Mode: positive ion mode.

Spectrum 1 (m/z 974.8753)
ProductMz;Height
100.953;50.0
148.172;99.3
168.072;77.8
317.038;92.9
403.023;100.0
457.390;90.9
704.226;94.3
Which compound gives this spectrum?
Ion formula probably C61H116NO7+. This ion alone may not settle the call. Much of the strong signal is not assigned to this ion. Elutes at 804 s. Collision energy 35.

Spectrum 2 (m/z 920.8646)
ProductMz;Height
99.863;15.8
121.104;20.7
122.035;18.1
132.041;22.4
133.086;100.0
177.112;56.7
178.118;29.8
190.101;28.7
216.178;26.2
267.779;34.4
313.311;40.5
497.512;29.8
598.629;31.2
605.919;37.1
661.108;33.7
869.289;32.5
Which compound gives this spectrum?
Ion formula probably C58H114NO6+. Elutes at 805 s. Collision energy 35.

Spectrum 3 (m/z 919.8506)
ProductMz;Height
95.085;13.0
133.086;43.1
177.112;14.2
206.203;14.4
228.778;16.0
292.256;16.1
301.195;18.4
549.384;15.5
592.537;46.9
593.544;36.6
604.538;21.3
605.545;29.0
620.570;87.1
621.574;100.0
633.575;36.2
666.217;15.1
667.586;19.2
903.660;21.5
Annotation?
Ion formula probably C58H112NO6+. The selected precursor is its M+1 isotope peak. Elutes at 808 s. Collision energy 35.

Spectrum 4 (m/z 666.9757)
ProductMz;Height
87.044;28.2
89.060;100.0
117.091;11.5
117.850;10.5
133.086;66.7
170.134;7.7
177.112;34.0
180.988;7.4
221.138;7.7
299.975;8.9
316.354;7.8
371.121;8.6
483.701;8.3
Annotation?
By mass alone: 117.091 C6H13O2+, 89.060 C4H9O2+, 87.044 C4H7O2+. No formula scored well. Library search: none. Elutes at 829 s. Collision energy 35.

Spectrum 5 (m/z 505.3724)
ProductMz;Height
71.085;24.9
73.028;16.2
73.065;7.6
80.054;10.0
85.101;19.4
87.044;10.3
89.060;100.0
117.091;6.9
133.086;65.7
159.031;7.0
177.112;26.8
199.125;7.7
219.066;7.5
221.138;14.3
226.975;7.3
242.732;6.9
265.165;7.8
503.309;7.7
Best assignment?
By mass alone: 89.060 C4H9O2+, 85.101 C6H13+, 71.085 C5H11+. Tentative formulas, best first: C27H53O8+ (72% of fragment height). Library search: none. Elutes at 837 s. Collision energy 35.

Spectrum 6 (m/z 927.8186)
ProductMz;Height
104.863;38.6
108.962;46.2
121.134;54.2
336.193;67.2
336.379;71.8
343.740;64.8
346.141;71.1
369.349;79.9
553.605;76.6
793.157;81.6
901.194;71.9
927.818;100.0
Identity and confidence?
Ion formula probably C59H108NO6+. The selected precursor is its M+1 isotope peak. Elutes at 843 s. Collision energy 35.

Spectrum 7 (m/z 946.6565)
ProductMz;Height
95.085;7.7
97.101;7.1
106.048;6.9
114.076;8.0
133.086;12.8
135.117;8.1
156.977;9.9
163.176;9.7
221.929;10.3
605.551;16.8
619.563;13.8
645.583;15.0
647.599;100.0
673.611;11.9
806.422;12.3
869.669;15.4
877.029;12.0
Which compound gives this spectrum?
By mass alone: 135.117 C10H15+, 97.101 C7H13+, 95.085 C7H11+. No formula scored well. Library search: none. The spectrum may be mixed. Elutes at 844 s. Collision energy 35.

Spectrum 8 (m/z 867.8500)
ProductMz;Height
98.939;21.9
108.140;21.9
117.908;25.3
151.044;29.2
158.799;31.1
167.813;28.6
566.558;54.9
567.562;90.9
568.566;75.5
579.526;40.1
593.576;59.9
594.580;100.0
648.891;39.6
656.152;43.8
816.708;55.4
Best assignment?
Main product ions: 594.580 C38H76NO3+, 568.566 C36H74NO3+. Ion formula probably C54H111N2O5+. Elutes at 847 s. Collision energy 35.

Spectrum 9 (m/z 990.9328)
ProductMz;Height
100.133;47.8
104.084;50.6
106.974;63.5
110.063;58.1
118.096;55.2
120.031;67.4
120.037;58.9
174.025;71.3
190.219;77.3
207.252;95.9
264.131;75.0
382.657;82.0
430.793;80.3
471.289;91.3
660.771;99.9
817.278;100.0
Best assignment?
Ion formula probably C63H122NO6+. The selected precursor is its M+2 isotope peak. Elutes at 855 s. Collision energy 35.

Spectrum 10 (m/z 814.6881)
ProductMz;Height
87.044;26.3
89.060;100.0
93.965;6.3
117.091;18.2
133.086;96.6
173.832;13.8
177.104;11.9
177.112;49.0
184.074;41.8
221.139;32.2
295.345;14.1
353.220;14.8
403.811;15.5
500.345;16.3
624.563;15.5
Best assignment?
A weak lead: SM 42:2;O2, C47H93N2O6P, [M+H]+. The selected precursor is its M+1 isotope peak. Elutes at 855 s. Collision energy 35.

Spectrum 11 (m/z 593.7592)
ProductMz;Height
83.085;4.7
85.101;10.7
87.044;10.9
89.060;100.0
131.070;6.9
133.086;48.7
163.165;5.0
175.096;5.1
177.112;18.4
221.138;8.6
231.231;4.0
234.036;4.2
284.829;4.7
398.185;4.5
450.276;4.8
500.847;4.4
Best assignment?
By mass alone: 89.060 C4H9O2+, 87.044 C4H7O2+, 85.101 C6H13+. No formula scored well. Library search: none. Elutes at 855 s. Collision energy 35.

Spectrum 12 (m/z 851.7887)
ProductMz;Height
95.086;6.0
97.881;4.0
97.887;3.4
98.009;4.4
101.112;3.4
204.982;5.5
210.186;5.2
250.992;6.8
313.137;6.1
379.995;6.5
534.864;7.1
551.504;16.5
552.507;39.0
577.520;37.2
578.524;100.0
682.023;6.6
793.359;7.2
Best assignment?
Composition C53H104NO6+; not identified further. The selected precursor is its M+1 isotope peak. Elutes at 857 s. Collision energy 35.

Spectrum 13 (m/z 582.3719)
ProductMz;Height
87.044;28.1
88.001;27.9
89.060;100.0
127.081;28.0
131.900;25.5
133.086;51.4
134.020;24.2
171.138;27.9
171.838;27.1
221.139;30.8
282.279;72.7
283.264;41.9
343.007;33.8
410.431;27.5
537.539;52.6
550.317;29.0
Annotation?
By mass alone: 171.138 C10H19O2+, 89.060 C4H9O2+, 87.044 C4H7O2+. No formula scored well. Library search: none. Elutes at 859 s. Collision energy 35.

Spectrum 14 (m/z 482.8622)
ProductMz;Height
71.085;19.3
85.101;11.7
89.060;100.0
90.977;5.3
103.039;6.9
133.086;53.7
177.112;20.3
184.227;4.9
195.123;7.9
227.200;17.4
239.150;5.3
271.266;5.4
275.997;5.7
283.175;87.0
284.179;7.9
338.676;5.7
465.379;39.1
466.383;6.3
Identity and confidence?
By mass alone: 89.060 C4H9O2+, 85.101 C6H13+, 71.085 C5H11+. No formula scored well. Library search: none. Elutes at 859 s. Collision energy 35.

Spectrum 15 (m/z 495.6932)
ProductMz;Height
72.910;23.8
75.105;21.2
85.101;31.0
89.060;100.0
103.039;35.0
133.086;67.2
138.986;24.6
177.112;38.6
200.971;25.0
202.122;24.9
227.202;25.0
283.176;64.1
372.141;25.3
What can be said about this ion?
By mass alone: 103.039 C4H7O3+, 89.060 C4H9O2+, 85.101 C6H13+. No formula scored well. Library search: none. Elutes at 865 s. Collision energy 35.

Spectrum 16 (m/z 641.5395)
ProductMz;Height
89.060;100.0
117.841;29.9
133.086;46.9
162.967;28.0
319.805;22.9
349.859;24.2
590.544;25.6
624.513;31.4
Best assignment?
Reads as inorganic or metal-containing ion. Elutes at 865 s. Collision energy 35.

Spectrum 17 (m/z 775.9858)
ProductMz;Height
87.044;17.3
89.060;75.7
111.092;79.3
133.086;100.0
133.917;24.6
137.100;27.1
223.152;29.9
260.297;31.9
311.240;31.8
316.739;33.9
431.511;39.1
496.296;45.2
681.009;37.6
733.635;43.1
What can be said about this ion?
By mass alone: 111.092 C6H11N2+, 89.060 C4H9O2+, 87.044 C4H7O2+. No formula scored well. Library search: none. Elutes at 869 s. Collision energy 35.

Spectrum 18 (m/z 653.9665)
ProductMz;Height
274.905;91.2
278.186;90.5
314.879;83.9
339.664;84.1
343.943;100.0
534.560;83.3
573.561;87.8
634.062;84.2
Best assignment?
Reads as inorganic or metal-containing ion. Elutes at 875 s. Collision energy 35.

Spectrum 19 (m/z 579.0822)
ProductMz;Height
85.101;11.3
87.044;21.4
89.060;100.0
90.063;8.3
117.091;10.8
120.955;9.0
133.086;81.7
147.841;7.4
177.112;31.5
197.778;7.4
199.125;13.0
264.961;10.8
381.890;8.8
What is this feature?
By mass alone: 89.060 C4H9O2+, 87.044 C4H7O2+, 85.101 C6H13+. No formula scored well. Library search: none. Elutes at 880 s. Collision energy 35.

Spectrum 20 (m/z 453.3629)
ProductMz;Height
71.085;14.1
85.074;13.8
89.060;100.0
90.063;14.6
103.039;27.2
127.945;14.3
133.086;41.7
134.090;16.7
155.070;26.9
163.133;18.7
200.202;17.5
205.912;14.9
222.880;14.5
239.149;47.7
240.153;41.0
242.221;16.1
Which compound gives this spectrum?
By mass alone: 155.070 C8H11O3+, 103.039 C4H7O3+, 89.060 C4H9O2+. No formula scored well. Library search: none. The spectrum may be mixed. Elutes at 893 s. Collision energy 35.

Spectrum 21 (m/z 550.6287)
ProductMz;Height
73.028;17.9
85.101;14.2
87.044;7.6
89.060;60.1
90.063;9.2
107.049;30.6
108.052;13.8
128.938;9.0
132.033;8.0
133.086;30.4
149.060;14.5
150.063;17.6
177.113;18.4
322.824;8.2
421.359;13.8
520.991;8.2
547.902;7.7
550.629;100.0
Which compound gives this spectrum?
By mass alone: 107.049 C7H7O+, 89.060 C4H9O2+, 73.028 C3H5O2+. No formula scored well. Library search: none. Elutes at 894 s. Collision energy 35.

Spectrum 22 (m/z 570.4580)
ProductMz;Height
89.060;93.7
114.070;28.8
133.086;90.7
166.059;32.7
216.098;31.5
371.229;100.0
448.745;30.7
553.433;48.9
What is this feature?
Assigned ions: 553.433 C29H61O9+, 89.060 C4H9O2+. Ion formula probably C29H64NO9+. Elutes at 896 s. Collision energy 35.

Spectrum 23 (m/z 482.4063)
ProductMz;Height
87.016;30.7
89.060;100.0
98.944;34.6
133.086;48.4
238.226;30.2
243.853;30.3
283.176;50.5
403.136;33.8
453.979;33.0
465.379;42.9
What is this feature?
Precursor loses NH3 to 465.379. C25H56NO7+; most likely C25H52O7 as [M+NH4]+. No structure assigned. Likely class: Organooxygen compounds. This scan alone may not settle the call. Elutes at 896 s. Collision energy 35.
Candidates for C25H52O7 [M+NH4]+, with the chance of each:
CCCCCCCCCCCCCOCCOCCOCCOCCOCCOCCO, p=0.30
CC(C)CCCCCCCCCCOCCOCCOCCOCCOCCOCCO, p=0.11
none of these, p=0.59

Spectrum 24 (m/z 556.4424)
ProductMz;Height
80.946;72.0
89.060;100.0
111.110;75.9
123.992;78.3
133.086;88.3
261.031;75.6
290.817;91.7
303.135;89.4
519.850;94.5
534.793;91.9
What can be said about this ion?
C28H62NO9+; most likely C28H58O9 as [M+NH4]+. No structure assigned. Much of the strong signal is not assigned to this ion. Elutes at 896 s. Collision energy 35.

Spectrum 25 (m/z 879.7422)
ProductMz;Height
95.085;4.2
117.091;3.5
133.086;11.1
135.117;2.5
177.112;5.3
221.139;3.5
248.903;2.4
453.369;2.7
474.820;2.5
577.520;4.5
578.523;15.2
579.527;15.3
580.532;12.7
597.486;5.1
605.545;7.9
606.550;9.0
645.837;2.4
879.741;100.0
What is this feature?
Composition C55H100NaO6+; not identified further. This ion alone may not settle the call. The spectrum may be mixed. Elutes at 898 s. Collision energy 35.

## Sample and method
Organism or sample type: Homo sapiens
Mass spectrometer: Obitrap ID-X Tribrid
Clinical group: deceased body donor
Time: 2-10 days (fresh, pre-placement)
Decomposition stage: Fresh
Material: tibial bone
Method: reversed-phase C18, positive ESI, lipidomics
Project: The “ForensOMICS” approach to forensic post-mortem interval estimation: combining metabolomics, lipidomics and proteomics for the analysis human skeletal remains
